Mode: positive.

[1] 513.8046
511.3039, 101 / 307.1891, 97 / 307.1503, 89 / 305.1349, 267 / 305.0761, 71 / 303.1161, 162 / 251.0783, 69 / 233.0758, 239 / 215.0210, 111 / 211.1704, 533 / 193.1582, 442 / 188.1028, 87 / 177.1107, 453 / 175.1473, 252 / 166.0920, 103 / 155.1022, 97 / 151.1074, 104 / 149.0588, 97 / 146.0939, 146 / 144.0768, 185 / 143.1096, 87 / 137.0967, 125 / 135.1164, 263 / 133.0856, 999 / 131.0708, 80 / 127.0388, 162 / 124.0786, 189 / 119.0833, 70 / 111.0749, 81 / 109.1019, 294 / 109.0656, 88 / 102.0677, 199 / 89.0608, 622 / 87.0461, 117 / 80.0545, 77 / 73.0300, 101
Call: Small ions: 137.0967 C9H13O+, 135.1164 C10H15+, 131.0708 C6H11O3+, 109.1019 C8H13+, 109.0656 C7H9O+, 89.0608 C4H9O2+. Possible markers: 89.0608 (polyethylene glycol unit). No formula scored well. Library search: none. Retention time: 236 s.

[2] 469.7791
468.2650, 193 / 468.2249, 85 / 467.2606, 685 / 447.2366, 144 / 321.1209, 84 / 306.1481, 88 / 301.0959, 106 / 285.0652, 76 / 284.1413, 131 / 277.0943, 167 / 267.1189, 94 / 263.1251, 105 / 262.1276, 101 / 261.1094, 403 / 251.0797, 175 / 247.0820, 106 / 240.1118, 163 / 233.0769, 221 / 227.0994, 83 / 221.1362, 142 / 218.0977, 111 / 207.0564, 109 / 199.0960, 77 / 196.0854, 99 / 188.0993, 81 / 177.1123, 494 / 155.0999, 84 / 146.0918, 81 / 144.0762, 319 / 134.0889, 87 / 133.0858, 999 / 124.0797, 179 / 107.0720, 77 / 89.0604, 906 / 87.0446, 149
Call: Small ions: 89.0604 C4H9O2+, 87.0446 C4H7O2+. Possible markers: 89.0604 (polyethylene glycol unit). No formula scored well. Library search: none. Retention time: 229 s.

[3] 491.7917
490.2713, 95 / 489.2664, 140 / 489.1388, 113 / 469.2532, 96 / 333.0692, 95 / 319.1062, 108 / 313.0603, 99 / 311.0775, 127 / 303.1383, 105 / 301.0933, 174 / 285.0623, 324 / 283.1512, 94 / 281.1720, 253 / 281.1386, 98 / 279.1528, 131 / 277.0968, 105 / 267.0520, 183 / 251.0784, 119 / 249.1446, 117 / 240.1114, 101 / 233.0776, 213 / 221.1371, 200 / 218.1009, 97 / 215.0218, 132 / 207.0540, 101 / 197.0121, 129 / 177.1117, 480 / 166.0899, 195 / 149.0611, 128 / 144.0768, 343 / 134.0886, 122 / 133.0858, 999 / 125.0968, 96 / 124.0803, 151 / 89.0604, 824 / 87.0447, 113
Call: Small ions: 125.0968 C8H13O+, 89.0604 C4H9O2+, 87.0447 C4H7O2+. Possible markers: 89.0604 (polyethylene glycol unit). No formula scored well. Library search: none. Retention time: 233 s.

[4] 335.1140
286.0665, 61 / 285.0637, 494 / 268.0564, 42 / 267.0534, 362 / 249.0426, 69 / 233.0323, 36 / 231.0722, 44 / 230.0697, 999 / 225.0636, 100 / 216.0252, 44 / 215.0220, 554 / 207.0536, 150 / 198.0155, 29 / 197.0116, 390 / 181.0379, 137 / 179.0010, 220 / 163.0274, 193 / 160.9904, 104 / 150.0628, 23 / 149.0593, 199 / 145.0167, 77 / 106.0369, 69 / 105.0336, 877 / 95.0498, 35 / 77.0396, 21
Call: Likely metal adduct ion. (p = 0.66). Retention time: 223 s.

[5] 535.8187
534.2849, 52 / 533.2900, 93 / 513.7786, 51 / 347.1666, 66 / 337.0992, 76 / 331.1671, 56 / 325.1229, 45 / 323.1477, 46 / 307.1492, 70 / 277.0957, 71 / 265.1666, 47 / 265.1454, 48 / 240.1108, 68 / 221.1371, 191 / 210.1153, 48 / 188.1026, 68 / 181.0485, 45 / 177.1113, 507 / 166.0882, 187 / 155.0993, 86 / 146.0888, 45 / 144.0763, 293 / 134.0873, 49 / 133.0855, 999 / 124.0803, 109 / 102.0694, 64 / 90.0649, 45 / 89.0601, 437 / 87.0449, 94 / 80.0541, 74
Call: Small ions: 89.0601 C4H9O2+, 87.0449 C4H7O2+. Possible markers: 89.0601 (polyethylene glycol unit). No formula scored well. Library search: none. Retention time: 237 s.

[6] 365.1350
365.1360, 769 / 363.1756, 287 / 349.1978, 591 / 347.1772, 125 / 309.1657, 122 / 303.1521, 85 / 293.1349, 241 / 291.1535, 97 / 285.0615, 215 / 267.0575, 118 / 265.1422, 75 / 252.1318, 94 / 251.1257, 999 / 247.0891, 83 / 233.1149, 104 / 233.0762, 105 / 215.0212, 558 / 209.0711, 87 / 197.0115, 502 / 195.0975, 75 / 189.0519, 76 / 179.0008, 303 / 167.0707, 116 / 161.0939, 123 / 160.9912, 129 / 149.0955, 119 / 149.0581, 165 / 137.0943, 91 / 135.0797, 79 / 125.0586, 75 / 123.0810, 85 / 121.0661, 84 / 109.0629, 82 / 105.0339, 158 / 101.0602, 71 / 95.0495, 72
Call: Small ions: 123.0810 C8H11O+, 101.0602 C5H9O2+. No formula scored well. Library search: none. Retention time: 233 s.

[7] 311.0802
311.0800, 170 "C12H15N4O4S+ (precursor)" / 245.1026, 105 "C12H13N4O2+ loss of H2O2S" / 230.0790, 46 / 218.0226, 71 "C6H8N3O4S+ (piece *S(=O)(=O)Nc1cc(OC)nc(OC)n1)" / 173.0577, 72 / 157.0790, 66 / 157.0138, 30 / 156.0766, 999 "C6H10N3O2+ (piece *Nc1cc(OC)nc(OC)n1)" / 156.0110, 390 "C6H6NO2S+ (piece *S(=O)(=O)c1ccc(N)cc1)" / 155.0684, 71 / 154.0603, 102 "C6H8N3O2+ (piece *Nc1cc(OC)nc(OC)n1)" / 149.0595, 31 / 141.0529, 41 / 127.0499, 41 "C5H7N2O2+" / 125.0578, 31 / 110.0601, 36 / 109.0471, 24 / 108.0443, 387 "C6H6NO+" / 93.0546, 22 / 92.0498, 233 "C6H6N+ (piece *c1ccc(N)cc1)"
Call: Likely Sulfadimethoxine, COc1cc(NS(=O)(=O)c2ccc(N)cc2)nc(OC)n1 (C12H14N4O4S, [M+H]+). (p = 0.79). Retention time: 233 s.
Structure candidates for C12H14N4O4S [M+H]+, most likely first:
- Sulfadimethoxine, COc1cc(NS(=O)(=O)c2ccc(N)cc2)nc(OC)n1 (0.79)
- sulphamoprine, COc1cc(OC)nc(NS(=O)(=O)c2ccc(N)cc2)n1 (0.09)
- Sulfadoxine, COc1ncnc(NS(=O)(=O)c2ccc(N)cc2)c1OC (0.05)
- none of these (0.07)

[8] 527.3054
525.3069, 126 / 525.1924, 82 / 524.1929, 52 / 337.1000, 65 / 321.1650, 48 / 319.1450, 44 / 305.1371, 41 / 303.1096, 47 / 265.1592, 39 / 265.1154, 38 / 247.0861, 59 / 233.0802, 66 "C13H13O4+" / 221.1375, 96 "C10H21O5+" / 211.1264, 37 / 207.0610, 44 / 193.1198, 42 / 185.0808, 52 "C9H13O4+" / 181.0493, 118 "C9H9O4+" / 180.0635, 46 / 178.1148, 66 / 177.1128, 356 "C8H17O4+" / 166.0900, 87 / 155.1003, 52 / 149.0583, 47 / 146.0947, 61 / 144.0788, 71 / 135.0834, 45 / 134.0896, 134 / 133.0859, 999 "C6H13O3+" / 124.0802, 99 / 111.0736, 60 / 102.0680, 134 / 89.0605, 720 "C4H9O2+" / 87.0439, 79 "C4H7O2+" / 80.0543, 59 / 73.0295, 40 "C3H5O2+"
Call: Best ion formula, uncertain: C24H47O12+. (p = 0.54). Retention time: 237 s.

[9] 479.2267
477.2451, 22 / 477.2016, 22 / 283.1519, 22 / 282.1573, 21 / 281.1523, 121 "C19H21O2+" / 279.1347, 27 / 267.1572, 76 "C15H23O4+" / 267.1208, 28 / 233.1193, 24 / 233.0810, 23 / 225.1491, 24 / 215.0183, 22 / 199.0762, 20 / 188.1138, 27 / 187.1110, 319 "C13H15O+" / 173.0608, 39 / 171.0829, 21 / 161.0951, 48 "C11H13O+" / 149.0605, 79 "C9H9O2+" / 148.0850, 20 / 147.0796, 156 "C10H11O+" / 145.0637, 105 "C10H9O+" / 137.0613, 25 / 134.0677, 37 / 133.0644, 267 "C9H9O+" / 131.0486, 44 "C9H7O+" / 108.0536, 80 / 107.0492, 999 "C7H7O+" / 107.0243, 20
Call: Tentatively OCC1OC(OC(CCc2ccc(O)cc2)CC(O)CCc2ccc(O)cc2)C(O)C(O)C1O or a related isomer (C25H34O9, [M+H]+). (p = 0.59). Retention time: 218 s.
Structure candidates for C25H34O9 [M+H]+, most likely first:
- OCC1OC(OC(CCc2ccc(O)cc2)CC(O)CCc2ccc(O)cc2)C(O)C(O)C1O (0.59)
- OCC1OC(OC(CCCCc2ccc(O)c(O)c2)CCc2ccc(O)cc2)C(O)C(O)C1O (0.05)
- none of these (0.36)

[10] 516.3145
514.2645, 89 / 513.7700, 99 / 513.2742, 188 / 311.1150, 105 / 309.1319, 85 / 307.1913, 130 "C18H27O4+" / 307.1476, 171 / 306.1419, 131 / 305.1345, 999 / 303.1150, 102 / 249.1438, 89 / 233.0796, 166 "C13H13O4+" / 211.1683, 540 "C13H23O2+" / 193.1591, 385 "C13H21O+" / 177.1128, 423 "C8H17O4+" / 175.1467, 287 "C13H19+" / 155.1031, 115 / 151.1502, 88 / 151.1116, 98 "C10H15O+" / 146.0935, 80 / 137.0934, 161 / 135.1169, 403 "C10H15+" / 133.0856, 977 "C6H13O3+" / 131.0687, 92 / 127.0389, 226 "C6H7O3+" / 124.0801, 397 / 119.0851, 172 "C9H11+" / 111.0719, 97 / 109.1006, 293 "C8H13+" / 103.0398, 163 "C4H7O3+" / 102.0670, 432 / 95.0869, 117 / 89.0602, 927 "C4H9O2+" / 87.0448, 174 "C4H7O2+" / 80.0562, 83 / 73.0287, 175 "C3H5O2+"
Call: Best ion formula, uncertain: C26H46NO9+. This scan alone may not settle the call. (p = 0.72). Retention time: 237 s.

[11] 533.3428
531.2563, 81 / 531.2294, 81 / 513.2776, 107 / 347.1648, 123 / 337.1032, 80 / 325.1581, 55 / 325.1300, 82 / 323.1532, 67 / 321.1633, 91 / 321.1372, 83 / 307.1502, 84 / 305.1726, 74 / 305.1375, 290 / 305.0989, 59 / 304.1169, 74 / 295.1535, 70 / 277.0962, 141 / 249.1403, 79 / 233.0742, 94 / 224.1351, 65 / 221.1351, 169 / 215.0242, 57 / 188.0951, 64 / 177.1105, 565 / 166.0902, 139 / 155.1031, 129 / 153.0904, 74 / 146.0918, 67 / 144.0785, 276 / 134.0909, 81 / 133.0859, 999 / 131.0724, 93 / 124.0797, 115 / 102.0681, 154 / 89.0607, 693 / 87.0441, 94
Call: Small ions: 89.0607 C4H9O2+, 87.0441 C4H7O2+. Possible markers: 89.0607 (polyethylene glycol unit). No formula scored well. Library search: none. Retention time: 237 s.

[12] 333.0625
333.0627, 54 "C12H14N4NaO4S+ (precursor)" / 215.0220, 63 / 197.0112, 35 / 150.0625, 91 / 149.0593, 999 "C9H9O2+" / 125.0601, 20 / 105.0328, 256 "C7H5O+"
Call: Likely Sulfadimethoxine, COc1cc(NS(=O)(=O)c2ccc(N)cc2)nc(OC)n1 (C12H14N4O4S, [M+Na]+). Likely class: Benzene and substituted derivatives. This ion alone may not settle the call. (p = 0.74). Retention time: 232 s.

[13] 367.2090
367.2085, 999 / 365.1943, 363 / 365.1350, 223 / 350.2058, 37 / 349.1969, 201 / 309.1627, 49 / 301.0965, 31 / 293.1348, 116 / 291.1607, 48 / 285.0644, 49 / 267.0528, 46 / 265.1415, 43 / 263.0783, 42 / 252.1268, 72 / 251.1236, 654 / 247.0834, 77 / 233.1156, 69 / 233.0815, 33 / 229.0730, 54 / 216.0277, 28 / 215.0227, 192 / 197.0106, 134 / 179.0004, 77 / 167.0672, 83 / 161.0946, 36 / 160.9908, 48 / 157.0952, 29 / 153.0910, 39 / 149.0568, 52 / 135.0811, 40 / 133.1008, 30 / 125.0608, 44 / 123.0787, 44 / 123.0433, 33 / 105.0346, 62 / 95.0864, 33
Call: Best ion formula, uncertain: C18H32NaO6+. This scan alone may not settle the call. Retention time: 230 s.

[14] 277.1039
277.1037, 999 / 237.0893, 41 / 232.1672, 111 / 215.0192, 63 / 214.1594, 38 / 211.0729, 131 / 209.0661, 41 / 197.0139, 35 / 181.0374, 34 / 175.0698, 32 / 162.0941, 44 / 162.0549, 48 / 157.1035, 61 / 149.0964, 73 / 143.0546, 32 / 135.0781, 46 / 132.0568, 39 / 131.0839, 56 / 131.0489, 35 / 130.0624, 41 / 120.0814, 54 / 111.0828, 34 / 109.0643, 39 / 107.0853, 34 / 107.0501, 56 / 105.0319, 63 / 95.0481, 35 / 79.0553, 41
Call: Small ions: 107.0853 C8H11+, 107.0501 C7H7O+, 79.0553 C6H7+. No formula scored well. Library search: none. Retention time: 234 s.

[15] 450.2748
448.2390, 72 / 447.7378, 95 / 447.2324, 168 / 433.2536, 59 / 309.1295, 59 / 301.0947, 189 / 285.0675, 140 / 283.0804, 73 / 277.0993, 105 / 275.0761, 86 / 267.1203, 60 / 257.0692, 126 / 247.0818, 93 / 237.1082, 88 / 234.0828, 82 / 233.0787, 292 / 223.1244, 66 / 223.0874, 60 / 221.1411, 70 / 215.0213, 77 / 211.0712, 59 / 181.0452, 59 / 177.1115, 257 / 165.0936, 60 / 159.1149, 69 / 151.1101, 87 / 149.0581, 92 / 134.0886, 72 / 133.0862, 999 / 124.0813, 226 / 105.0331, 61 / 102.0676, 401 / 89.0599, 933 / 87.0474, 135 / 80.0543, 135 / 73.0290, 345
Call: Small ions: 89.0599 C4H9O2+, 73.0290 C3H5O2+. Possible markers: 89.0599 (polyethylene glycol unit). No formula scored well. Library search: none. Retention time: 229 s.

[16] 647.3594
516.2654, 73 "C22H38N5O9+" / 498.2563, 71 / 488.2827, 53 / 439.1527, 86 / 438.1502, 205 / 437.1482, 920 "C15H25N4O11+" / 436.1656, 59 "C15H26N5O10+" / 421.1515, 112 / 404.1872, 58 "C13H30N3O11+" / 403.1797, 181 / 386.1750, 66 / 385.1702, 305 / 367.1579, 46 / 363.1318, 54 / 351.1780, 81 / 338.1097, 99 / 337.1028, 999 / 335.1792, 204 / 316.1497, 189 "C13H22N3O6+" / 309.0598, 54 / 307.1539, 50 / 288.1568, 79 / 285.0631, 233 / 267.0859, 47 / 267.0545, 102 / 263.0790, 231 / 245.1885, 99 / 245.0685, 89 / 230.0697, 905 "C15H8N3+" / 203.0658, 122 "C7H11N2O5+" / 201.1240, 148 "C9H17N2O3+" / 179.0020, 46 / 175.0680, 45 / 173.1276, 149 "C8H17N2O2+" / 149.0608, 202 / 86.0965, 114 "C5H12N+"
Call: C28H51N6O11+; most likely C28H50N6O11 as [M+H]+. No structure assigned. This scan alone may not settle the call. (p = 0.83). Retention time: 221 s.
Structure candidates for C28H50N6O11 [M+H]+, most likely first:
- CCC(C)C(NC(=O)C(CC(=O)O)NC(=O)C(N)CO)C(=O)NC(CO)C(=O)NC(CC(C)C)C(=O)NC(CC(C)C)C(=O)O (0.15)
- none of these (0.85)

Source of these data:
Source: Homo sapiens
MS platform: maXis
Preparation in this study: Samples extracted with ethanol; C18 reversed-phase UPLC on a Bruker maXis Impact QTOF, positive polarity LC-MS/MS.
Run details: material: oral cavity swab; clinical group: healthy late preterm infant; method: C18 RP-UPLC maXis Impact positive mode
